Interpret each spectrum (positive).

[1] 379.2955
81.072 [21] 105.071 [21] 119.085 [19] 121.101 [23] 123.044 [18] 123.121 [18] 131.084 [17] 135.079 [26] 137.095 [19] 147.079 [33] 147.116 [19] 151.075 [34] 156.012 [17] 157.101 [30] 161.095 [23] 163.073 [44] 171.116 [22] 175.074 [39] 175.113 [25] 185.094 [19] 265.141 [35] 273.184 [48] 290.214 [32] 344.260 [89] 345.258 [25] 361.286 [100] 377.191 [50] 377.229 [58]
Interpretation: Best ion formula, uncertain: C22H39N2O3+. A better scan would help confirm this. Retention time: 5.4 min.

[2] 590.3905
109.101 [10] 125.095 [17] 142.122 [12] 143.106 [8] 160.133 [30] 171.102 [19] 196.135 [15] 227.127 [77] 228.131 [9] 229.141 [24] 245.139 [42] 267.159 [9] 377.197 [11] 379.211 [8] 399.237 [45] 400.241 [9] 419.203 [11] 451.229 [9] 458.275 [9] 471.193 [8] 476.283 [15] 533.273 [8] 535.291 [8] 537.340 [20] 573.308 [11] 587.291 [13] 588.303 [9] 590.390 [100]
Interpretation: By mass alone: 171.102 C9H15O3+, 160.133 C8H18NO2+, 143.106 C8H15O2+, 109.101 C8H13+. Formula: undetermined. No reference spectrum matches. Retention time: 5.4 min.

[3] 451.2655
97.102 [16] [C7H13+] 107.085 [9] [C8H11+] 125.096 [43] [C8H13O+] 135.080 [6] [C9H11O+] 153.090 [7] [C9H13O2+] 171.101 [45] [C9H15O3+] 189.112 [17] [C9H17O4+] 211.093 [12] [C9H16NaO4+] 227.058 [13] 227.128 [98] [C12H19O4+] 228.130 [18] 245.069 [20] 245.138 [52] [C12H21O5+] 249.146 [6] [C13H22NaO3+] 251.126 [6] [C12H20NaO4+] 263.080 [17] 267.119 [16] [C12H20NaO5+ (loss of C11H20O2)] 283.084 [8] 285.128 [8] 301.095 [22] 333.168 [8] [C17H26NaO5+ (loss of C6H14O2)] 397.223 [18] 415.232 [24] 431.240 [6] 433.260 [7] 448.238 [7] 449.250 [100] 451.266 [76] [C23H40NaO7+ precursor]
Interpretation: Best ion formula, uncertain: C23H40NaO7+. Retention time: 5.4 min.

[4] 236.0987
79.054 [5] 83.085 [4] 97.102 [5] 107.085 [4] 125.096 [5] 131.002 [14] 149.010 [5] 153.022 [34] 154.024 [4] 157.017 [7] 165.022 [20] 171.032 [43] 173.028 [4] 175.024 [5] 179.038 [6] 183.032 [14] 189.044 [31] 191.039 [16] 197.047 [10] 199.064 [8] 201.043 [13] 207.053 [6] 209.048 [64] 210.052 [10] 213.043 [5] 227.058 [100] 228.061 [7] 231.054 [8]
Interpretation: Probably not a sample metabolite as such: calcium adduct ion, CaC8H22NO2S+. Retention time: 5.5 min.

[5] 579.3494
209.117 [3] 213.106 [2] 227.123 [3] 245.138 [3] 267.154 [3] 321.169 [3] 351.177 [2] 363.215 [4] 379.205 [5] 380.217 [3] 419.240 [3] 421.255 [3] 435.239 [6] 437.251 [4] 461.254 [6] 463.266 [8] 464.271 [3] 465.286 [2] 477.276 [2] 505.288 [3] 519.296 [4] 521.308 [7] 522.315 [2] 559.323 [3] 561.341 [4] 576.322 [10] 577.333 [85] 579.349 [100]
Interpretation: Formula: undetermined. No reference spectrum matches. Retention time: 5.5 min.

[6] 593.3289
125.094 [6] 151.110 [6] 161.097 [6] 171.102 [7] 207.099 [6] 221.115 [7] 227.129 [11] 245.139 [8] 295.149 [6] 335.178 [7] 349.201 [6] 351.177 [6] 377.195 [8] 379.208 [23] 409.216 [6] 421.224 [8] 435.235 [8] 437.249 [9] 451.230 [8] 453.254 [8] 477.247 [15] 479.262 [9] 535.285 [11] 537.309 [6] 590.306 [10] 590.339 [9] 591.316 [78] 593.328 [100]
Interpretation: Best ion formula, uncertain: C30H50NaO10+. A better scan would help confirm this. Retention time: 5.5 min.

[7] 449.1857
99.081 [24] [C6H11O+] 104.049 [21] [C7H6N+] 120.080 [12] [C8H10N+] 122.071 [11] [C6H8N3+] 124.087 [54] [C6H10N3+] 125.095 [12] 134.060 [67] [C8H8NO+] 146.061 [11] 150.054 [66] [C8H8NO2+] 162.127 [13] [C11H16N+] 186.033 [67] 204.043 [100] 212.107 [14] 216.137 [57] [C14H18NO+] 217.143 [12] 218.153 [45] [C14H20NO+] 225.113 [21] [C13H13N4+] 227.128 [11] 232.134 [15] 234.148 [10] [C14H20NO2+] 249.145 [10] [C10H21N2O5+] 278.139 [96] [C15H20NO4+ (loss of C6H9N3OS)] 279.141 [16] 289.076 [15] [C13H13N4O2S+ (loss of C8H16O3)] 326.105 [17] [C15H20NO5S+ (loss of C6H9N3)] 447.234 [43] 447.267 [26] 449.185 [80] [C21H29N4O5S+ precursor]
Interpretation: C21H29N4O5S+; most likely C21H28N4O5S as [M+H]+. No structure assigned. A better scan would help confirm this. Retention time: 5.5 min.

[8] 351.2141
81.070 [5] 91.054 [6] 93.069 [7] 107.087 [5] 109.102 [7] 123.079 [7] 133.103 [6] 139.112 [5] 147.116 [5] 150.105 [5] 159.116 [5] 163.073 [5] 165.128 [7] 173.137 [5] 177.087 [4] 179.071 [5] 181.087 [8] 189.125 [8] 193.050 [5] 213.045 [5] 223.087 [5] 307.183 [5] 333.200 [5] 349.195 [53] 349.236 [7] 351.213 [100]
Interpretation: Best ion formula, uncertain: C18H32NaO5+. This ion alone may not settle the call. Retention time: 5.5 min.

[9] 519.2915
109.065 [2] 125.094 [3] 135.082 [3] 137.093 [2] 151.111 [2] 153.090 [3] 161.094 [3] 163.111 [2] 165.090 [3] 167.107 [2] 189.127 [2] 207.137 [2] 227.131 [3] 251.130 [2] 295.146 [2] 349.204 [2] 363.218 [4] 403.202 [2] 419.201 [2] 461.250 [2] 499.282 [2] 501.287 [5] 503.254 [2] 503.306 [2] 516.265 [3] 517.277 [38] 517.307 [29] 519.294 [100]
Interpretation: Best ion formula, uncertain: C27H44NaO8+. A better scan would help confirm this. Retention time: 5.5 min.

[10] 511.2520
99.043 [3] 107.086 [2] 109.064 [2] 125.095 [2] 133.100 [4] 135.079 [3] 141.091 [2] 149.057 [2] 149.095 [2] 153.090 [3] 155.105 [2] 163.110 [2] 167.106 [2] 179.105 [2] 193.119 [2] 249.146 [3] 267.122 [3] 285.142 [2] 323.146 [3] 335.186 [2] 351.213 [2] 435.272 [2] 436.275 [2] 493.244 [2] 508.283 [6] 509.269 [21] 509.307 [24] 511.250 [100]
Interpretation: Best ion formula, uncertain: C24H40NaO10+. A better scan would help confirm this. Retention time: 5.6 min.

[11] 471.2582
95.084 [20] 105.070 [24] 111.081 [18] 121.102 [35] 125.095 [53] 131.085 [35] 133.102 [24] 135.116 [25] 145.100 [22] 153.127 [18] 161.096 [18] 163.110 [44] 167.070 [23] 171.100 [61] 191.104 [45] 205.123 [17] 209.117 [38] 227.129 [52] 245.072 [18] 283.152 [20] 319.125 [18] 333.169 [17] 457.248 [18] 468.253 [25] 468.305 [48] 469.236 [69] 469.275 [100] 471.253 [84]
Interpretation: By mass alone: 153.127 C10H17O+, 145.100 C11H13+, 135.116 C10H15+, 131.085 C10H11+, 111.081 C7H11O+, 105.070 C8H9+. Formula: undetermined. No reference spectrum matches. Retention time: 5.6 min.

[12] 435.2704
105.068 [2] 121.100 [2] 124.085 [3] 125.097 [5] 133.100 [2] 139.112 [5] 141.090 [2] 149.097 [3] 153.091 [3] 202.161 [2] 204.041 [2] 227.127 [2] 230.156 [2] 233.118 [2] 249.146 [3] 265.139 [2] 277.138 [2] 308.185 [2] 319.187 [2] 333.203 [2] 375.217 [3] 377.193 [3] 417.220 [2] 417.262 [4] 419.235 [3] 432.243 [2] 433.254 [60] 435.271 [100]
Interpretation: Best ion formula, uncertain: C23H40NaO6+. A better scan would help confirm this. Retention time: 5.6 min.

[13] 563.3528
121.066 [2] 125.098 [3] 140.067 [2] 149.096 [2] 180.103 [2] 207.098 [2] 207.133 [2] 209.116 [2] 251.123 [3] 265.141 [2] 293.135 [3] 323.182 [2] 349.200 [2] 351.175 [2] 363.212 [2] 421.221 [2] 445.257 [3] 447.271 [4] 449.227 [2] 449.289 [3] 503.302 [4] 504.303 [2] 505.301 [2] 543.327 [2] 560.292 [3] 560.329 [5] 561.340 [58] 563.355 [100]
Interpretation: Best ion formula, uncertain: C30H52NaO8+. A better scan would help confirm this. Retention time: 5.6 min.

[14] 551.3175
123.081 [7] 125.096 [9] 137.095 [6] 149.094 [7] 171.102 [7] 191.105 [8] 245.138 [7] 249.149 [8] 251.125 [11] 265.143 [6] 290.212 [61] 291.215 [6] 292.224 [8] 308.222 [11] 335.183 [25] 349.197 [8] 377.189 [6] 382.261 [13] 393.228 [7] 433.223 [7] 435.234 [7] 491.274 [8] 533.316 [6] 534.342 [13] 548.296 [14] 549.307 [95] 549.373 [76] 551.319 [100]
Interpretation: By mass alone: 171.102 C9H15O3+, 125.096 C8H13O+, 123.081 C8H11O+. Formula: undetermined. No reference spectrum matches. Retention time: 5.6 min.

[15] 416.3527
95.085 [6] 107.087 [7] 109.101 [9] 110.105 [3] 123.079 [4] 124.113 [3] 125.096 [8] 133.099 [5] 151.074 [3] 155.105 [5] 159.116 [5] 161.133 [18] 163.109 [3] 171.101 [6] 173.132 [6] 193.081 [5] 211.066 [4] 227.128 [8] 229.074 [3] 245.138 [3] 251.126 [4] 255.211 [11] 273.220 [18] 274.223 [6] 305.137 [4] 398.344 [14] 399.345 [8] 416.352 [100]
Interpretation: [M+H]+ of C27H45NO2; best candidate, uncertain: Tomatidine, CC1CCC2(NC1)OC1CC3C4CCC5CC(O)CCC5(C)C4CCC3(C)C1C2C. Retention time: 5.6 min.

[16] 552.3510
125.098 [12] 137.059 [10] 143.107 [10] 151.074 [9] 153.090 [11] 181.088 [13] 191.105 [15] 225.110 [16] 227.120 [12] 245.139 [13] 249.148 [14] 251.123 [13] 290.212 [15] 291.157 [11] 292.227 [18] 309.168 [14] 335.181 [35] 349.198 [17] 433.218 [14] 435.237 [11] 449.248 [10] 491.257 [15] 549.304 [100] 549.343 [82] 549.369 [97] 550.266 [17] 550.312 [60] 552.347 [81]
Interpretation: By mass alone: 143.107 C8H15O2+. Formula: undetermined. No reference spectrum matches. Retention time: 5.6 min.

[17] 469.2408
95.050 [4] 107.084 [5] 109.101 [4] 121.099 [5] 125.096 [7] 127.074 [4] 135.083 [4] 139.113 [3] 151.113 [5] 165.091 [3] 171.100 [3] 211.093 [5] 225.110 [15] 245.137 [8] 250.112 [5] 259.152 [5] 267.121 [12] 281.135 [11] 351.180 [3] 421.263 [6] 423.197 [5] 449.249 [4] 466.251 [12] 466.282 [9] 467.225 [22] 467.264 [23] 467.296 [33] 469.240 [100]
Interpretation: The ion is C22H38NaO9+. Retention time: 5.6 min.

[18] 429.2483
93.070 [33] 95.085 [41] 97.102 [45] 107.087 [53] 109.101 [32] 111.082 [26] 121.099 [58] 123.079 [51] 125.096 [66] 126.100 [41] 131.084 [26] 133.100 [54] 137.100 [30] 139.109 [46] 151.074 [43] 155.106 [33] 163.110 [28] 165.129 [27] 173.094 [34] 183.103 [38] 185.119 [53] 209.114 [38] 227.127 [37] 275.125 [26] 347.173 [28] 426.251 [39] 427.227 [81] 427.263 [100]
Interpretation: Best ion formula, uncertain: C22H37O8+. Retention time: 5.7 min.

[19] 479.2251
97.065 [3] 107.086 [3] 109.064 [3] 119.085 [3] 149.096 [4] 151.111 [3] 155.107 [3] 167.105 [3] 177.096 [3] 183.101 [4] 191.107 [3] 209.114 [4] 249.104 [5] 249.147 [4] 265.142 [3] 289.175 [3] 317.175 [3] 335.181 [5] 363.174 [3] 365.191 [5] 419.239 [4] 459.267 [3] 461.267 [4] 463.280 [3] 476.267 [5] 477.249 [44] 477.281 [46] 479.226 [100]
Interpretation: Best ion formula, uncertain: C23H36NaO9+. This spectrum alone may not be enough to confirm it. Retention time: 5.7 min.

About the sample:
Organism or sample type: Homo sapiens
Acquired on: maXis
Preparation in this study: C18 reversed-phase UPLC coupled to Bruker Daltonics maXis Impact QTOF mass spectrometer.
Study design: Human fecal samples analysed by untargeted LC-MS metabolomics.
Method: C18 reversed-phase UPLC, Bruker maXis Impact QTOF
Material: feces
Data set: ONR - Human- QTOF
Tags: human, fecal
